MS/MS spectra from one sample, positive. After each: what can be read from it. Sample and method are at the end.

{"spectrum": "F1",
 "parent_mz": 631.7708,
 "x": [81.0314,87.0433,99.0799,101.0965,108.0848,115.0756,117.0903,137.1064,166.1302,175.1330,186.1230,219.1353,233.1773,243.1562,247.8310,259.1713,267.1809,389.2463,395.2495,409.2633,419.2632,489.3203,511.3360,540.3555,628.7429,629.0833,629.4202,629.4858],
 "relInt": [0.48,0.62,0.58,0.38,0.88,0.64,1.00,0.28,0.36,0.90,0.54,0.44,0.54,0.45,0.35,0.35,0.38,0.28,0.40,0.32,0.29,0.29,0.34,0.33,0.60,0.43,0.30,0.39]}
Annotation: Low-mass fragments fit 137.1064 C8H13N2+, 115.0756 C6H11O2+, 101.0965 C6H13O+, 87.0433 C4H7O2+. tR 8.9 min.

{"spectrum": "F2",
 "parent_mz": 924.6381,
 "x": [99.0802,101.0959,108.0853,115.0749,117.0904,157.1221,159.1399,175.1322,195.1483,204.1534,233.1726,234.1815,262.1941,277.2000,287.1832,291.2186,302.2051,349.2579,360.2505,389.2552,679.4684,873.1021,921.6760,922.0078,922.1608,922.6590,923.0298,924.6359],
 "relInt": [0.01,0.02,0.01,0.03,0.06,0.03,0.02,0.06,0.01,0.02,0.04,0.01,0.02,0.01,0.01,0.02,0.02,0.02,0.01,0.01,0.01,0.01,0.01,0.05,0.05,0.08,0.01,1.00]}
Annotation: Low-mass fragments fit 157.1221 C9H17O2+, 101.0959 C6H13O+, 99.0802 C6H11O+. tR 8.9 min.

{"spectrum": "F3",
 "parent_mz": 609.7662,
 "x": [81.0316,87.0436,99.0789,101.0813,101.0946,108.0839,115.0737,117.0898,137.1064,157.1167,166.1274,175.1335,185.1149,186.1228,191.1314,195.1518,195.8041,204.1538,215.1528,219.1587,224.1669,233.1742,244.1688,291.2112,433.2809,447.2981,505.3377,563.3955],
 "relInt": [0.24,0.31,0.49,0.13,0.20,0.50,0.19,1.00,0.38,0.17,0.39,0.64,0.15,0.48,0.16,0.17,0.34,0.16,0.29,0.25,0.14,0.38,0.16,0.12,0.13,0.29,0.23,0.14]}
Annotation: Low-mass fragments fit 137.1064 C8H13N2+, 101.0813 C3H9N4+, 87.0436 C4H7O2+. tR 8.9 min.

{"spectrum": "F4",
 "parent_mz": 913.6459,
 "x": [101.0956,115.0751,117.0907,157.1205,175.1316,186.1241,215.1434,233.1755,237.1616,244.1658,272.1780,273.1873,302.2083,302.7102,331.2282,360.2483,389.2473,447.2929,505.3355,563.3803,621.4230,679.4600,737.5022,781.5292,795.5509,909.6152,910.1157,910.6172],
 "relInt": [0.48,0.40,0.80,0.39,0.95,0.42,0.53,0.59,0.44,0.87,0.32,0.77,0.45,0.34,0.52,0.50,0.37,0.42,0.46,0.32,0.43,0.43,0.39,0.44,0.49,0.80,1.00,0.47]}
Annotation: Low-mass fragments fit 117.0907 C6H13O2+, 115.0751 C6H11O2+. tR 8.9 min.

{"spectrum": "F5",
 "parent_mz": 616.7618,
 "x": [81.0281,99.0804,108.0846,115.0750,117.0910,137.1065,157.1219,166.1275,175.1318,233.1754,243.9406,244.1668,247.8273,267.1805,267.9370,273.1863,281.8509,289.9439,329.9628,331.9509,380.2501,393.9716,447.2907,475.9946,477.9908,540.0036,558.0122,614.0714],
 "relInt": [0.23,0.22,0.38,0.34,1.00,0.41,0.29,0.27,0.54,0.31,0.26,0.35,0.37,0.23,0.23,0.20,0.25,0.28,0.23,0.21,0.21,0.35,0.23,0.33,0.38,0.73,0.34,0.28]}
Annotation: Reads as inorganic or metal-containing ion. A better scan would help confirm this. (p = 0.78). tR 8.9 min.

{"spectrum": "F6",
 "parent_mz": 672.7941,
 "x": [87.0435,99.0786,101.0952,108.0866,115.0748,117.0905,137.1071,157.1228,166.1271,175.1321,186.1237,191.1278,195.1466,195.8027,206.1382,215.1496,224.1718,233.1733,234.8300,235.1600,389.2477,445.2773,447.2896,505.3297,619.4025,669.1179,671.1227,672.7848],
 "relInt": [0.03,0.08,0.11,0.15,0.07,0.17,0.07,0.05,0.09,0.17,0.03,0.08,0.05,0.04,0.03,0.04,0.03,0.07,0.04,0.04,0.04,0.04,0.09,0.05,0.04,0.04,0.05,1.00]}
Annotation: Low-mass fragments fit 137.1071 C8H13N2+, 87.0435 C4H7O2+. tR 8.9 min.

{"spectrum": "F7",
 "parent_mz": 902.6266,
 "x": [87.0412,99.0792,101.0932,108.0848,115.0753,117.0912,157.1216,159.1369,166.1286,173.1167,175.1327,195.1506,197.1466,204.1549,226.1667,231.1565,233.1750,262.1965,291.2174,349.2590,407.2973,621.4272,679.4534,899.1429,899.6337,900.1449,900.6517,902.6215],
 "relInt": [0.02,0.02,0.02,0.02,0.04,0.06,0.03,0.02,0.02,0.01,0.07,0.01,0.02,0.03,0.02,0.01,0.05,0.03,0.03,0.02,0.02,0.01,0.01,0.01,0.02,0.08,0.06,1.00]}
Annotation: Low-mass fragments fit 117.0912 C6H13O2+, 115.0753 C6H11O2+. tR 8.9 min.

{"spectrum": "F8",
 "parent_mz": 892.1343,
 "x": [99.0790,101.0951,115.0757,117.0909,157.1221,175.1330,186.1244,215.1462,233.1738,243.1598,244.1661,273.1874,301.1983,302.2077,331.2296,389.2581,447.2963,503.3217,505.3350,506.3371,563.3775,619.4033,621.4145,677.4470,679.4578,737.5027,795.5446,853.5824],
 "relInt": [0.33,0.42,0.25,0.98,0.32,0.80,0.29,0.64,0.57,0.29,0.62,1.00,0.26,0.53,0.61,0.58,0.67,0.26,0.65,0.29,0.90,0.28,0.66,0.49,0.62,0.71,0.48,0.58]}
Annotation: Low-mass fragments fit 157.1221 C9H17O2+, 117.0909 C6H13O2+, 115.0757 C6H11O2+. tR 8.9 min.

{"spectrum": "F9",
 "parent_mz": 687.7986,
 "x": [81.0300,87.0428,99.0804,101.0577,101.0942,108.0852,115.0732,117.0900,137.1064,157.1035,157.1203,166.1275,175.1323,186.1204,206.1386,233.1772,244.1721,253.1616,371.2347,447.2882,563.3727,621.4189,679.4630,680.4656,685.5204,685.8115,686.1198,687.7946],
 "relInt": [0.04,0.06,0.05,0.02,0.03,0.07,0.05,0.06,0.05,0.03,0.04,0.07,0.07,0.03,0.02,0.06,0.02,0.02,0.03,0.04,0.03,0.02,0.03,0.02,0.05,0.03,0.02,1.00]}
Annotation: Low-mass fragments fit 137.1064 C8H13N2+, 99.0804 C6H11O+. tR 8.9 min.

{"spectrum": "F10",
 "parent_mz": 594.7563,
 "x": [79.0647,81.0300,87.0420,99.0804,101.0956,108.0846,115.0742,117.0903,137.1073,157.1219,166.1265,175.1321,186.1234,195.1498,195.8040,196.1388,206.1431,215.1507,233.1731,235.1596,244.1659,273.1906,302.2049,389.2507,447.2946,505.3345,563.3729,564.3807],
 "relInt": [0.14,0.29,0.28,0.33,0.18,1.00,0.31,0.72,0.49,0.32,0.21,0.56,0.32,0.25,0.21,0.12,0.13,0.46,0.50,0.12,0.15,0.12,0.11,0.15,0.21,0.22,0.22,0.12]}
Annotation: Low-mass fragments fit 157.1219 C9H17O2+, 137.1073 C8H13N2+, 99.0804 C6H11O+. tR 9.0 min.

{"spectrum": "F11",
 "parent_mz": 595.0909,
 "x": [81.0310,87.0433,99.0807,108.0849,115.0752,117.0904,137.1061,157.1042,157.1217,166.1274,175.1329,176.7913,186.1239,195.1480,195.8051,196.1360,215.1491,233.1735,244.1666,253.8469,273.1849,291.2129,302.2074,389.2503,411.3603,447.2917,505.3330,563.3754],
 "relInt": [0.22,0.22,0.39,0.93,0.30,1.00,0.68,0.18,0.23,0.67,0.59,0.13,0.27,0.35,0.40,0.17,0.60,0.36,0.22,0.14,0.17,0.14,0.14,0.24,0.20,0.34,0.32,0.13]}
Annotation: Low-mass fragments fit 115.0752 C6H11O2+, 99.0807 C6H11O+, 87.0433 C4H7O2+. tR 9.0 min.

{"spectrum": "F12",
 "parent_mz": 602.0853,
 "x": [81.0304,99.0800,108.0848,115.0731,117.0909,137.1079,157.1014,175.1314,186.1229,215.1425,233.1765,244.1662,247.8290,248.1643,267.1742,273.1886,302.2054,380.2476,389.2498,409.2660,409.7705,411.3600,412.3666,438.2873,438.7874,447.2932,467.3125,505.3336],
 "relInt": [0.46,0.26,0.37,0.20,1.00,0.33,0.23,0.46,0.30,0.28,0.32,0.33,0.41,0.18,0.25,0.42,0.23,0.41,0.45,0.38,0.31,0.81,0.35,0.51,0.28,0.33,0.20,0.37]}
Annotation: Low-mass fragments fit 157.1014 C12H13+, 117.0909 C6H13O2+. tR 9.0 min.

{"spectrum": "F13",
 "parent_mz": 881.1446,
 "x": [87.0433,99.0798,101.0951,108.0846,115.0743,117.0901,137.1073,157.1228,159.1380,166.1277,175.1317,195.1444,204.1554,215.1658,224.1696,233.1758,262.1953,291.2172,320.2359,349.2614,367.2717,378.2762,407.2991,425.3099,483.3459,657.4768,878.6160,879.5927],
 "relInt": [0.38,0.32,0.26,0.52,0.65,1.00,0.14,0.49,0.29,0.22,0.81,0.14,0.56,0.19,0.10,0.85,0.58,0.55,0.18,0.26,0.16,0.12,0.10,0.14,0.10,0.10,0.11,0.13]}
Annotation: Low-mass fragments fit 159.1380 C9H19O2+, 137.1073 C8H13N2+, 87.0433 C4H7O2+. tR 9.0 min.

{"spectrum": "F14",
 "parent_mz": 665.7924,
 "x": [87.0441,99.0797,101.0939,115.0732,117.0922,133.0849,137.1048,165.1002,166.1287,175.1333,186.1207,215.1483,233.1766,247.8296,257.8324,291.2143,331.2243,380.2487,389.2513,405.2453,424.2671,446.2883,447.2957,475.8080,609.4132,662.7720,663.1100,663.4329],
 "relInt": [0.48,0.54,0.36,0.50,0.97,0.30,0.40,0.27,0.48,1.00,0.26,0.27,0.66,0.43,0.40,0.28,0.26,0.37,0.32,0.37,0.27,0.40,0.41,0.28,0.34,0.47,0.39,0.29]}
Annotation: Low-mass fragments fit 87.0441 C4H7O2+. tR 9.0 min.

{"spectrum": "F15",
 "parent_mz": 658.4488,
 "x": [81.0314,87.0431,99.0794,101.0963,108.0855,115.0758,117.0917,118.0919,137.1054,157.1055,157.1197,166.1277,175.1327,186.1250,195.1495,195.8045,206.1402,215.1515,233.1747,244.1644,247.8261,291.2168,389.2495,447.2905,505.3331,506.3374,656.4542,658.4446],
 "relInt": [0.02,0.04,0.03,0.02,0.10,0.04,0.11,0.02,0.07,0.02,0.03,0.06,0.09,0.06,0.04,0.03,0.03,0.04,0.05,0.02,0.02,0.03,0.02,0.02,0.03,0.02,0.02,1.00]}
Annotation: Low-mass fragments fit 115.0758 C6H11O2+, 101.0963 C6H13O+. tR 9.0 min.

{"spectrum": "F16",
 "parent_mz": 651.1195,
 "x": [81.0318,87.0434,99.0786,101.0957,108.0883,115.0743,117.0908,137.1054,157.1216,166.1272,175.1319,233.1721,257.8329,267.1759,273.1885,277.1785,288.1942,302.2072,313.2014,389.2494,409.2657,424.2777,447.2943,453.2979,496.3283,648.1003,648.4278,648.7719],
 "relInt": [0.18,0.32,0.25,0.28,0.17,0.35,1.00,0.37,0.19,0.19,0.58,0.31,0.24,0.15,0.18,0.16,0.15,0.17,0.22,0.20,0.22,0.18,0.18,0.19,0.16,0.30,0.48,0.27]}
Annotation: Low-mass fragments fit 117.0908 C6H13O2+, 101.0957 C6H13O+, 87.0434 C4H7O2+. tR 9.0 min.

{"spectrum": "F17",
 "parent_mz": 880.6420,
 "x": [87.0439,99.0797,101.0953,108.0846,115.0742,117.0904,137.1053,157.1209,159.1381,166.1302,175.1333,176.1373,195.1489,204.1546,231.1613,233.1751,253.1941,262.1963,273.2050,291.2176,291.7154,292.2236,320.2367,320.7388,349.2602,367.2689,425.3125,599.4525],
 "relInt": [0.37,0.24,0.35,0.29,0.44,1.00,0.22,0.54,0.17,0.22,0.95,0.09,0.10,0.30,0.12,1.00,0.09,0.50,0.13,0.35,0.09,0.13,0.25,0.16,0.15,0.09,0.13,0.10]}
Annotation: Low-mass fragments fit 159.1381 C9H19O2+, 87.0439 C4H7O2+. tR 9.0 min.

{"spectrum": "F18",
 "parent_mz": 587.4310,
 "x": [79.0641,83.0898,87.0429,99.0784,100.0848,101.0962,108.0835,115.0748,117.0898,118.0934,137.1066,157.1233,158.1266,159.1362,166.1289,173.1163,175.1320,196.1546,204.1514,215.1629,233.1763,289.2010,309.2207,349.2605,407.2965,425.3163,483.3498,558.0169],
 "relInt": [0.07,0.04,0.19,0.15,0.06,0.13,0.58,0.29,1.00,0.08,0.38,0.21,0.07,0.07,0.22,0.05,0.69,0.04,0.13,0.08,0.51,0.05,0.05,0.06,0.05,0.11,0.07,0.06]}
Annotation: Low-mass fragments fit 137.1066 C8H13N2+, 101.0962 C6H13O+. tR 9.0 min.

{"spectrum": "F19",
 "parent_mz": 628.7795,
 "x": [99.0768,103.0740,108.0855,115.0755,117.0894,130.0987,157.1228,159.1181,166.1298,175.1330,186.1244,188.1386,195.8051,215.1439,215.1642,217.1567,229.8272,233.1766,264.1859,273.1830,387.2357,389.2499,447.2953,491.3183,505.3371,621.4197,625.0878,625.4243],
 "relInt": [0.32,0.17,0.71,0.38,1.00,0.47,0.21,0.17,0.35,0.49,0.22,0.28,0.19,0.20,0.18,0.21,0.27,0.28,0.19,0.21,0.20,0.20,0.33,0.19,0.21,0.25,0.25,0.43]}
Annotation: Low-mass fragments fit 157.1228 C9H17O2+, 115.0755 C6H11O2+. tR 9.0 min.
